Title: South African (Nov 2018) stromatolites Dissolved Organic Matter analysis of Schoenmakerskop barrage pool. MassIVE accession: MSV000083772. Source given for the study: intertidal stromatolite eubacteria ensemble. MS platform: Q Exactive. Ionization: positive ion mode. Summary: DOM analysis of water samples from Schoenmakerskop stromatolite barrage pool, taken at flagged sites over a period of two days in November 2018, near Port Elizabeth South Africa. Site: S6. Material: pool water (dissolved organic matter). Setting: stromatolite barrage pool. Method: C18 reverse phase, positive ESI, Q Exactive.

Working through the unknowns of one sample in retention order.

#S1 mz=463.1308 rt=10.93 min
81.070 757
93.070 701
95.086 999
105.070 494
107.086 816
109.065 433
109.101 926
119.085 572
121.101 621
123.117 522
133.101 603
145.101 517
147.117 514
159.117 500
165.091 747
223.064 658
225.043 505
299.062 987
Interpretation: Best ion formula, uncertain: C23H22F3N2O3S+. This scan alone may not settle the call.
Peak assignments: m/z 81.070 C6H9+; m/z 95.086 C7H11+; m/z 105.070 C8H9+; m/z 107.086 C8H11+; m/z 109.065 C7H9O+; m/z 109.101 C8H13+; m/z 119.085 C9H11+; m/z 123.117 C9H15+; m/z 159.117 C12H15+; m/z 299.062 C16H9F2N2O2+

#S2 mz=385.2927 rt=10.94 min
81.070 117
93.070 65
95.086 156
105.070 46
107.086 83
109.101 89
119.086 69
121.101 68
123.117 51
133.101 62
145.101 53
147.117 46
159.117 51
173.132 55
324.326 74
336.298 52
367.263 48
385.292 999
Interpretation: [M+Na]+ of C20H42O5; a weak lead is 3,6,9,12-Tetraoxatetracosan-1-ol, CCCCCCCCCCCCOCCOCCOCCOCCO or something close to it. Likely class: Organooxygen compounds. This ion alone may not settle the call.
Peak assignments: m/z 81.070 C6H9+; m/z 93.070 C7H9+; m/z 95.086 C7H11+; m/z 105.070 C8H9+; m/z 107.086 C8H11+; m/z 109.101 C8H13+; m/z 119.086 C9H11+; m/z 123.117 C9H15+; m/z 145.101 C11H13+; m/z 147.117 C11H15+; m/z 159.117 C12H15+; m/z 173.132 C13H17+; m/z 385.292 C20H42NaO5+ precursor

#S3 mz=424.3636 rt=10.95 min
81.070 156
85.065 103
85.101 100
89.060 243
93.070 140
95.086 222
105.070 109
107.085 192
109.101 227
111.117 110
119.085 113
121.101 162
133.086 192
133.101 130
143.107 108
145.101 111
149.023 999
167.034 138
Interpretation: Composition C22H50NO6+; not identified further. Likely class: Organooxygen compounds.
Peak assignments: m/z 81.070 C6H9+; m/z 85.065 C5H9O+; m/z 85.101 C6H13+; m/z 93.070 C7H9+; m/z 95.086 C7H11+; m/z 105.070 C8H9+; m/z 107.085 C8H11+; m/z 109.101 C8H13+; m/z 111.117 C8H15+; m/z 119.085 C9H11+; m/z 143.107 C8H15O2+; m/z 145.101 C11H13+
